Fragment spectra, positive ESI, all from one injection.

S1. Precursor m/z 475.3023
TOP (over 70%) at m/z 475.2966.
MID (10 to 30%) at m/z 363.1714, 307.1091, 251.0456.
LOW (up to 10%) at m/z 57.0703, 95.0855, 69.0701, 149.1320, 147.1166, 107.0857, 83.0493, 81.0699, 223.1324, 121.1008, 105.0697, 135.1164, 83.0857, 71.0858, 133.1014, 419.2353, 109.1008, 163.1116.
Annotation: Fragments with one fitting formula: 163.1116 C11H15O+, 149.1320 C11H17+, 147.1166 C11H15+, 135.1164 C10H15+, 133.1014 C10H13+, 109.1008 C8H13+, 107.0857 C8H11+, 105.0697 C8H9+, 95.0855 C7H11+, 83.0857 C6H11+, 83.0493 C5H7O+, 81.0699 C6H9+, 71.0858 C5H11+, 69.0701 C5H9+, 57.0703 C4H9+. No confident formula. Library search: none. Observed at 7.6 min.

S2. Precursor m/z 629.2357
TOP (over 70%) at m/z 261.1097 [C13H18NaO4+].
HIGH (30 to 70%) at m/z 629.2349 [C34H38NaO10+ precursor].
MID (10 to 30%) at m/z 409.1253 [C21H22NaO7+], 89.0598, 133.0856.
LOW (up to 10%) at m/z 57.0704 [C4H9+], 95.0854 [C7H11+], 71.0858 [C5H11+], 189.0156 [C8H6NaO4+], 507.1963, 121.1012, 177.1123, 105.0336 [C7H5O+], 81.0698 [C6H9+], 107.0854 [C8H11+], 163.0752 [C10H11O2+], 109.1014 [C8H13+], 287.0891 [C14H16NaO5+], 243.0987, 85.1015, 87.0439, 93.0697.
Annotation: Likely formula C34H38O10 ([M+Na]+, ion C34H38NaO10+). (p = 0.81). Observed at 7.6 min.

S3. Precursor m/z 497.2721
TOP (over 70%) at m/z 497.2722 [C24H42NaO9+ precursor].
MID (10 to 30%) at m/z 89.0597 [C4H9O2+], 133.0857 [C6H13O3+], 71.0858 [C5H11+], 57.0703 [C4H9+].
LOW (up to 10%) at m/z 97.1013 [C7H13+], 441.2100 [C20H34NaO9+ (loss of C4H8)], 85.1012 [C6H13+], 67.0546 [C5H7+], 95.0855 [C7H11+], 125.0959 [C8H13O+], 81.0700 [C6H9+], 83.0857 [C6H11+], 103.0390 [C4H7O3+], 55.0547 [C4H7+], 479.3498, 69.0701 [C5H9+], 109.1010 [C8H13+], 107.0858 [C8H11+], 397.2728, 397.2252, 395.2062 [C21H31O7+].
Annotation: Likely formula C24H42O9 ([M+Na]+, ion C24H42NaO9+). This scan alone may not settle the call. (p = 0.86). Observed at 7.5 min.

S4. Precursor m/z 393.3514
TOP (over 70%) at m/z 159.1168 [C12H15+].
HIGH (30 to 70%) at m/z 393.3515 [C29H45+ precursor], 187.1480 [C14H19+].
MID (10 to 30%) at m/z 145.1010 [C11H13+], 89.0597, 95.0855 [C7H11+], 119.0856 [C9H11+], 195.1226, 81.0700 [C6H9+], 133.0858, 109.1012 [C8H13+], 71.0858 [C5H11+], 149.1326 [C11H17+], 173.1320 [C13H17+], 133.1010 [C10H13+], 121.1010, 163.1480 [C12H19+], 157.1012 [C12H13+], 57.0704 [C4H9+], 107.0854 [C8H11+], 123.1167 [C9H15+], 177.1639 [C13H21+].
Annotation: Best ion formula, uncertain: C29H45+. (p = 0.81). Observed at 7.5 min.
Candidates for C29H44 [M+H]+, with the chance of each: Cc1ccc2c(c1C)CCC1C2(C)CCC2C3(C)CCCC(C)(C)C3CCC12C 12%; something else 88%

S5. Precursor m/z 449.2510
TOP (over 70%) at m/z 449.2504 [C23H38NaO7+ precursor].
MID (10 to 30%) at m/z 95.0857 [C7H11+], 71.0858 [C5H11+].
LOW (up to 10%) at m/z 187.1482 [C14H19+], 107.0857 [C8H11+], 81.0700 [C6H9+], 93.0700 [C7H9+], 145.1017 [C11H13+], 57.0703 [C4H9+], 119.0855 [C9H11+], 121.1011, 135.1168 [C10H15+], 69.0702 [C5H9+], 153.0908 [C9H13O2+], 185.1327 [C14H17+], 413.3464, 157.1018 [C12H13+], 105.0700 [C8H9+], 109.1012 [C8H13+], 123.1166 [C9H15+], 201.1635 [C15H21+], 95.0493 [C6H7O+].
Annotation: Best ion formula, uncertain: C23H38NaO7+. This scan alone may not settle the call. (p = 0.77). Observed at 7.6 min.

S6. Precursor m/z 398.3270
TOP (over 70%) at m/z 99.0440 [C5H7O2+], 380.3164 [C23H42NO3+ (loss of H2O)], 398.3251 [C23H44NO4+ precursor].
HIGH (30 to 70%) at m/z 98.0602 [C5H8NO+], 264.2697, 60.0449 [C2H6NO+].
MID (10 to 30%) at m/z 362.3033, 282.2795 [C18H36NO+], 57.0703 [C4H9+], 71.0860 [C5H11+], 97.1012 [C7H13+], 140.0705 [C7H10NO2+], 109.1013 [C8H13+], 300.2886 [C18H38NO2+ (loss of C5H6O2)], 81.0699 [C6H9+], 85.1012 [C6H13+], 265.2519 [C18H33O+], 95.0856 [C7H11+], 83.0856 [C6H11+], 227.1279 [C12H19O4+], 100.0760 [C5H10NO+], 121.0647 [C8H9O+].
Annotation: Best ion formula, uncertain: C23H44NO4+. (p = 0.89). Observed at 7.6 min.

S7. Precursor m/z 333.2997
TOP (over 70%) at m/z 89.0597.
HIGH (30 to 70%) at m/z 151.0964 [C6H15O4+].
MID (10 to 30%) at m/z 71.0858 [C5H11+], 57.0704 [C4H9+], 85.1012 [C6H13+], 133.0858.
LOW (up to 10%) at m/z 235.1690, 107.0701 [C4H11O3+], 207.1015, 95.0856, 119.0856, 81.0701, 107.0854, 93.0698, 99.0804, 69.0701, 109.1012, 83.0856, 67.0547, 99.1168.
Annotation: [M+H]+ of C19H40O4; a weak lead is 2-[2-(2-tridecoxyethoxy)ethoxy]ethanol, CCCCCCCCCCCCCOCCOCCOCCO or something close to it. (p = 0.64). Observed at 7.6 min.
Candidates for C19H40O4 [M+H]+, with the chance of each: 2-[2-(2-tridecoxyethoxy)ethoxy]ethanol, CCCCCCCCCCCCCOCCOCCOCCO 64%; 2-[2-[2-(11-methyldodecoxy)ethoxy]ethoxy]ethanol, CC(C)CCCCCCCCCCOCCOCCOCCO 4%; something else 32%

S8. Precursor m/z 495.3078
TOP (over 70%) at m/z 395.2184 [C18H36O7P+].
HIGH (30 to 70%) at m/z 477.2969 [C24H46O7P+ (loss of H2O)], 495.3036 [C24H48O8P+ precursor], 408.2620.
MID (10 to 30%) at m/z 243.0991 [C8H20O6P+], 109.1014 [C8H13+], 343.1881 [C14H32O7P+], 95.0856 [C7H11+], 244.1070, 97.1012 [C7H13+], 83.0857 [C6H11+], 57.0703 [C4H9+], 325.1773 [C14H30O6P+], 340.1999, 69.0702 [C5H9+], 81.0702 [C6H9+], 93.0698 [C7H9+].
LOW (up to 10%) at m/z 71.0858 [C5H11+], 133.1013 [C10H13+], 322.1892, 67.0545 [C5H7+], 463.2838.
Annotation: Likely formula C24H47O8P ([M+H]+, ion C24H48O8P+). Class: Glycerophospholipids. This scan alone may not settle the call. (p = 0.84). Observed at 7.6 min.

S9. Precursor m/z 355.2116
TOP (over 70%) at m/z 225.0757 [C11H13O5+], 179.0700 [C10H11O3+], 71.0494 [C4H7O+].
HIGH (30 to 70%) at m/z 151.0753 [C9H11O2+], 197.0808 [C10H13O4+], 125.0960 [C8H13O+], 95.0855 [C7H11+], 109.1011 [C8H13+].
MID (10 to 30%) at m/z 57.0703 [C4H9+], 69.0701 [C5H9+], 83.0856 [C6H11+], 81.0700 [C6H9+], 97.1012 [C7H13+], 313.2927, 107.0858 [C8H11+], 67.0544 [C5H7+], 291.2680, 273.2586, 133.1010 [C10H13+], 207.0644, 71.0857 [C5H11+], 121.1008.
Annotation: Likely formula C19H30O6 ([M+H]+, ion C19H31O6+). (p = 0.79). Observed at 7.7 min.

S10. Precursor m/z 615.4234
TOP (over 70%) at m/z 615.4241 [C35H60NaO7+ precursor].
MID (10 to 30%) at m/z 317.1734, 89.0597.
LOW (up to 10%) at m/z 57.0701 [C4H9+], 133.0855, 71.0859 [C5H11+], 529.7449, 107.0856 [C8H11+], 510.2913, 81.0699 [C6H9+], 97.1009 [C7H13+], 117.9578, 137.1698, 121.1008, 90.0630, 180.8930, 59.9405.
Annotation: Likely formula C35H60O7 ([M+Na]+, ion C35H60NaO7+). This scan alone may not settle the call. (p = 0.72). Observed at 7.6 min.

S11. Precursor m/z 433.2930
TOP (over 70%) at m/z 317.2086 [C18H30NaO3+].
HIGH (30 to 70%) at m/z 233.1149 [C12H18NaO3+], 415.2808 [C24H40NaO4+ (loss of H2O)], 81.0700 [C6H9+], 69.0702 [C5H9+], 95.0855 [C7H11+].
MID (10 to 30%) at m/z 133.1008 [C10H13+], 109.1011 [C8H13+], 147.1166 [C11H15+], 135.1169 [C10H15+], 67.0545 [C5H7+], 83.0855 [C6H11+], 123.1172 [C9H15+], 159.1173 [C12H15+], 107.0854 [C8H11+], 71.0859 [C5H11+], 121.1005, 307.2235 [C17H32NaO3+], 91.0546 [C7H7+], 137.0959 [C9H13O+], 55.0547 [C4H7+], 119.0854 [C9H11+].
Annotation: Likely formula C24H42O5 ([M+Na]+, ion C24H42NaO5+). This scan alone may not settle the call. (p = 0.77). Observed at 7.8 min.

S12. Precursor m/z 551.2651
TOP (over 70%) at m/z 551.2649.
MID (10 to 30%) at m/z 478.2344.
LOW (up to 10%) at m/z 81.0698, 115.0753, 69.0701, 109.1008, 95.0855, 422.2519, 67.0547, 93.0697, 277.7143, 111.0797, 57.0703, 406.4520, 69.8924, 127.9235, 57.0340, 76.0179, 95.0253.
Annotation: Fragments with one fitting formula: 115.0753 C6H11O2+, 109.1008 C8H13+, 95.0855 C7H11+, 93.0697 C7H9+, 81.0698 C6H9+, 69.0701 C5H9+, 57.0703 C4H9+. No confident formula. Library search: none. Observed at 7.7 min.

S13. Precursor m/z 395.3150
TOP (over 70%) at m/z 145.1011 [C11H13+], 159.1168 [C12H15+], 81.0700 [C6H9+].
HIGH (30 to 70%) at m/z 133.1011 [C10H13+], 147.1167 [C11H15+], 95.0855 [C7H11+], 71.0858 [C5H11+], 69.0702 [C5H9+], 109.1012 [C8H13+].
MID (10 to 30%) at m/z 107.0854 [C8H11+], 173.1323 [C13H17+], 105.0698 [C8H9+], 57.0703 [C4H9+], 97.1011 [C7H13+], 85.1012 [C6H13+], 93.0698 [C7H9+], 83.0856 [C6H11+], 161.1324 [C12H17+], 131.0854 [C10H11+], 67.0545 [C5H7+], 111.1168 [C8H15+], 123.1167 [C9H15+].
Annotation: Ion formula C24H43O4+; adduct and structure open. This scan alone may not settle the call. (p = 0.91). Observed at 7.7 min.

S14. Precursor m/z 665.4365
TOP (over 70%) at m/z 665.4383 [C36H61N2O9+ precursor].
MID (10 to 30%) at m/z 477.3334 [C27H45N2O5+], 211.0943, 95.0855 [C7H11+].
LOW (up to 10%) at m/z 81.0699 [C6H9+], 121.1011, 125.0957 [C8H13O+], 343.1554, 190.9832, 147.1165 [C11H15+], 71.0859 [C5H11+], 144.8394, 234.0560, 57.0457.
Annotation: Best ion formula, uncertain: C36H61N2O9+. Another ion of the same compound would help confirm this. (p = 0.72). Observed at 7.8 min.

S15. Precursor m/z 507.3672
TOP (over 70%) at m/z 125.0959 [C8H13O+], 81.0701 [C6H9+], 211.0943, 95.0855 [C7H11+], 97.1010 [C7H13+], 67.0546 [C5H7+].
HIGH (30 to 70%) at m/z 109.1011 [C8H13+], 83.0856 [C6H11+], 107.0855 [C8H11+], 466.3382, 209.1168 [C12H17O3+], 189.1120 [C9H17O4+], 93.0698 [C7H9+], 55.0547 [C4H7+], 121.1010, 119.0855 [C9H11+], 79.0543 [C6H7+], 123.1167 [C9H15+].
MID (10 to 30%) at m/z 149.1322 [C11H17+], 69.0703 [C5H9+], 135.1164 [C10H15+], 191.1061 [C12H15O2+].
Annotation: Best ion formula, uncertain: C30H51O6+. Observed at 7.7 min.

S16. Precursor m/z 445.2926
TOP (over 70%) at m/z 319.2241 [C18H32NaO3+], 445.2912 [C25H42NaO5+ precursor].
MID (10 to 30%) at m/z 165.0529 [C7H10NaO3+].
LOW (up to 10%) at m/z 109.1011 [C8H13+], 149.0575 [C7H10NaO2+], 107.0855 [C8H11+], 81.0701 [C6H9+], 315.0960, 93.0698, 95.0854, 69.0702, 119.0856, 121.1010, 83.0857, 205.1216, 389.1663, 149.0959, 335.2196, 317.2097, 135.1171, 147.1164, 157.1010.
Annotation: Best ion formula, uncertain: C25H42NaO5+. Another ion of the same compound would help confirm this. (p = 0.77). Observed at 7.6 min.

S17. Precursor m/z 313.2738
TOP (over 70%) at m/z 313.2739 [C19H37O3+ precursor], 57.0703 [C4H9+].
HIGH (30 to 70%) at m/z 71.0858 [C5H11+], 85.1012 [C6H13+], 95.0855 [C7H11+].
MID (10 to 30%) at m/z 57.0340 [C3H5O+], 81.0700 [C6H9+], 83.0856 [C6H11+], 109.1010 [C8H13+], 69.0701 [C5H9+], 67.0545 [C5H7+], 97.1011 [C7H13+].
LOW (up to 10%) at m/z 257.2477 [C16H33O2+ (loss of C3H4O)], 123.1168 [C9H15+], 55.0547 [C4H7+], 89.0599, 103.0751 [C5H11O2+], 239.2368 [C16H31O+ (loss of C3H6O2)], 137.1324 [C10H17+], 99.1167, 111.1171, 121.1013.
Annotation: Probably MG 16:0, C19H38O4, as [M+H-H2O]+. (p = 0.84). Observed at 7.8 min.

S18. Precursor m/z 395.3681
TOP (over 70%) at m/z 395.3673 [C29H47+ precursor].
HIGH (30 to 70%) at m/z 145.1011 [C11H13+], 159.1168 [C12H15+], 81.0700 [C6H9+], 147.1167 [C11H15+], 133.1010 [C10H13+], 95.0855 [C7H11+].
MID (10 to 30%) at m/z 71.0858 [C5H11+], 69.0702 [C5H9+], 57.0703 [C4H9+], 109.1012 [C8H13+], 107.0854 [C8H11+], 105.0699 [C8H9+], 173.1324 [C13H17+], 83.0856 [C6H11+], 85.1012 [C6H13+], 161.1324 [C12H17+], 89.0597, 97.1011 [C7H13+], 131.0853 [C10H11+], 93.0699 [C7H9+], 123.1166 [C9H15+].
Annotation: Likely formula C29H50O2 ([M+H-2H2O]+, ion C29H47+). (p = 0.86). Observed at 7.6 min.

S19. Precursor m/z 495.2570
TOP (over 70%) at m/z 495.2556 [C24H40NaO9+ precursor].
HIGH (30 to 70%) at m/z 439.1926 [C20H32NaO9+ (loss of C4H8)], 211.0942 [C9H16NaO4+].
MID (10 to 30%) at m/z 383.1318 [C16H24NaO9+], 95.0854 [C7H11+], 109.1010 [C8H13+], 327.0687 [C12H16NaO9+], 81.0700 [C6H9+].
LOW (up to 10%) at m/z 57.0704 [C4H9+], 69.0702 [C5H9+], 83.0858 [C6H11+], 435.3232, 67.0545 [C5H7+], 285.2417 [C17H33O3+], 121.1014, 477.3366, 125.0959 [C8H13O+], 95.0490 [C6H7O+], 71.0857 [C5H11+], 97.1012 [C7H13+], 93.0699 [C7H9+], 107.0854 [C8H11+].
Annotation: Best ion formula, uncertain: C24H40NaO9+. Another ion of the same compound would help confirm this. (p = 0.66). Observed at 7.8 min.

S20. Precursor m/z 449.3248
TOP (over 70%) at m/z 449.3259 [C25H46NaO5+ precursor], 323.2556 [C18H36NaO3+].
HIGH (30 to 70%) at m/z 149.0573 [C7H10NaO2+].
MID (10 to 30%) at m/z 95.0857 [C7H11+], 125.0595 [C7H9O2+], 81.0701 [C6H9+], 71.0858 [C5H11+], 57.0704 [C4H9+], 107.0858 [C8H11+].
LOW (up to 10%) at m/z 145.1015 [C11H13+], 89.0598, 97.0647 [C6H9O+], 67.0546 [C5H7+], 83.0858 [C6H11+], 109.1011 [C8H13+], 69.0703 [C5H9+], 93.0701 [C7H9+], 159.1171 [C12H15+], 121.1014, 133.0862, 133.1017 [C10H13+], 135.1169 [C10H15+].
Annotation: Best ion formula, uncertain: C25H46NaO5+. This scan alone may not settle the call. (p = 0.69). Observed at 7.7 min.

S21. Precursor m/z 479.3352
TOP (over 70%) at m/z 479.3362 [C26H48NaO6+ precursor], 221.1146 [C11H18NaO3+].
HIGH (30 to 70%) at m/z 123.0780 [C6H12NaO+].
MID (10 to 30%) at m/z 235.1303 [C12H20NaO3+], 167.0669 [C7H12NaO3+], 337.2354 [C18H34NaO4+], 95.0854 [C7H11+], 81.0700 [C6H9+], 83.0856 [C6H11+], 125.0960 [C8H13O+], 69.0701 [C5H9+], 67.0546 [C5H7+], 183.0992 [C8H16NaO3+], 107.0854 [C8H11+], 109.1012 [C8H13+], 249.1464 [C13H22NaO3+], 97.1010 [C7H13+].
LOW (up to 10%) at m/z 55.0548 [C4H7+], 127.0755 [C7H11O2+], 105.0700 [C8H9+], 93.0701 [C7H9+], 119.0859 [C9H11+].
Annotation: Best ion formula, uncertain: C26H48NaO6+. This scan alone may not settle the call. (p = 0.69). Observed at 7.7 min.

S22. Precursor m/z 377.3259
TOP (over 70%) at m/z 89.0597.
HIGH (30 to 70%) at m/z 133.0858.
MID (10 to 30%) at m/z 57.0703 [C4H9+], 195.1225 [C8H19O5+], 71.0858 [C5H11+], 85.1012 [C6H13+].
LOW (up to 10%) at m/z 151.0965 [C6H15O4+], 107.0702 [C4H11O3+], 177.1123, 377.3248 [C21H45O5+ precursor], 73.0650, 99.1166, 87.0442, 113.1325.
Annotation: [M+H]+ of C21H44O5; a weak lead is 2-[2-[2-(2-tridecoxyethoxy)ethoxy]ethoxy]ethanol, CCCCCCCCCCCCCOCCOCCOCCOCCO or something close to it. (p = 0.58). Observed at 7.5 min.
Candidates for C21H44O5 [M+H]+, with the chance of each: 2-[2-[2-(2-tridecoxyethoxy)ethoxy]ethoxy]ethanol, CCCCCCCCCCCCCOCCOCCOCCOCCO 58%; something else 42%

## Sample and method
Source given for the study: environmental samples
Instrument: Q Exactive
Study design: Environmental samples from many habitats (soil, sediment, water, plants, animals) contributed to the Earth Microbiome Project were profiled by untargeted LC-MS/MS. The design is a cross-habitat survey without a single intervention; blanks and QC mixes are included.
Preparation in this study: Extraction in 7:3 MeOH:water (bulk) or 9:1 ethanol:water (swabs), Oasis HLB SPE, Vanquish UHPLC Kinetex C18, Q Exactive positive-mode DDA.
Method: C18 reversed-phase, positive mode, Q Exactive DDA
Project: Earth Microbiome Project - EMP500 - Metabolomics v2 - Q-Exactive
